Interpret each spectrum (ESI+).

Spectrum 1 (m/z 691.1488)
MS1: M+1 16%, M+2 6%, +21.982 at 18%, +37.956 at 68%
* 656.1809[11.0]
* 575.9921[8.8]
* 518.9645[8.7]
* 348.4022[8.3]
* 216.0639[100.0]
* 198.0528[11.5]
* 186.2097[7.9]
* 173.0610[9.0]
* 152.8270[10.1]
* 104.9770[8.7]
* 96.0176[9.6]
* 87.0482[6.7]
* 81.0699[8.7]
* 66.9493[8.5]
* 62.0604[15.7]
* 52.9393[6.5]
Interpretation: No confident formula. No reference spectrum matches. RT = 6.4 min Collision energy 35.

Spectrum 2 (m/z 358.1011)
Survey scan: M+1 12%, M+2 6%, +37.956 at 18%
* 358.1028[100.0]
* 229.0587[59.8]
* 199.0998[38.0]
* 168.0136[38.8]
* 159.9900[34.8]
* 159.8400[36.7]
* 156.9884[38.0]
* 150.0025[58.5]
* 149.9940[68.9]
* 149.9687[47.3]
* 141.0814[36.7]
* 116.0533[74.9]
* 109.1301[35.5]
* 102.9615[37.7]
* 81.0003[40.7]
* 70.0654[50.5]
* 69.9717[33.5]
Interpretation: Composition C12H21KN3O7+; not identified further. This ion alone may not settle the call. RT = 6.6 min Collision energy 35.

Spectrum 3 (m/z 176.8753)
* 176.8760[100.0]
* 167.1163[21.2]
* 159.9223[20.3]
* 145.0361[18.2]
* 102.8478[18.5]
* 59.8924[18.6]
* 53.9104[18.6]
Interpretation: Likely inorganic or metal-containing ion. RT = 6.7 min Collision energy 35.

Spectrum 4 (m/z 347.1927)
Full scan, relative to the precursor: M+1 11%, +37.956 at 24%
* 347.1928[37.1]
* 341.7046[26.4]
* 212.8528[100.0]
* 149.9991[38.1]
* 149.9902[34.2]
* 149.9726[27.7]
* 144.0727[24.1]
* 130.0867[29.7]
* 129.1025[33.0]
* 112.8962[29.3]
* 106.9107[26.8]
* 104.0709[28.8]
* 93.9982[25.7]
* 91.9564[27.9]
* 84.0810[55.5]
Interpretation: Composition C14H27N4O6+; not identified further. This scan alone may not settle the call. Some main peaks are unassigned, so the spectrum may be mixed. RT = 6.8 min Collision energy 35.

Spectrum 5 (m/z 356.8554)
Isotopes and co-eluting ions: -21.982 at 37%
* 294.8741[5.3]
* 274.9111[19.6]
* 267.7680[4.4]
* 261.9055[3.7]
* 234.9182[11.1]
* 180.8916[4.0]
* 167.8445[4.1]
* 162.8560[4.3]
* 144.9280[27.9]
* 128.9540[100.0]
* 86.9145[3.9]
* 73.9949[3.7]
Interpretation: Likely inorganic or metal-containing ion. RT = 7.2 min Collision energy 35.

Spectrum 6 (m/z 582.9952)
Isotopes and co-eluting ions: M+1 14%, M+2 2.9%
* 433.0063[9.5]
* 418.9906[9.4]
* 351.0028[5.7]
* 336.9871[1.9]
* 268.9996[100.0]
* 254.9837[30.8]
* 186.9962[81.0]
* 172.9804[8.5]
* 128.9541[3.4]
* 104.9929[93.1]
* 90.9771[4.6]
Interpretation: Formula candidates: C20H11N2O19+ 0.09. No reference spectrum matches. RT = 7.4 min Collision energy 35.

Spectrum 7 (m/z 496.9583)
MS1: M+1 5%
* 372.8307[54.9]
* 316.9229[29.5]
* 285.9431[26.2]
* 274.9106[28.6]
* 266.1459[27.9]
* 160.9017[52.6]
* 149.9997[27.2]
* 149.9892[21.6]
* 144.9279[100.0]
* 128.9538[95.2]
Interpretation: Likely inorganic or metal-containing ion. RT = 7.5 min Collision energy 35.

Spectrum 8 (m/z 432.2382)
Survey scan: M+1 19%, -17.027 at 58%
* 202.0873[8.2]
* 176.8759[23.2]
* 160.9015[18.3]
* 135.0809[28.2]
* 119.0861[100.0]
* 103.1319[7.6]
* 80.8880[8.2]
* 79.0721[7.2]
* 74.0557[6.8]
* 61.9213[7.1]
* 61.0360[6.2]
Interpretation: Ion formula probably C24H34NO6+. This scan alone may not settle the call. RT = 7.9 min Collision energy 35.
Peak assignments: 202.0873: C12H12NO2+; 135.0809: C9H11O+; 119.0861: C9H11+

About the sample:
Organism or sample type: Vibrio cholerae
Acquired on: Thermo Fusion Orbitrap
Study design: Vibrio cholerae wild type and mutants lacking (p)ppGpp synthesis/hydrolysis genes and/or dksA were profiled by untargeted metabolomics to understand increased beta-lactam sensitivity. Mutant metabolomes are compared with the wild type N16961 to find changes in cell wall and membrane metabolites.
Method: hilic pos
Material: bacterial cells
Strain: N16961 background
Title: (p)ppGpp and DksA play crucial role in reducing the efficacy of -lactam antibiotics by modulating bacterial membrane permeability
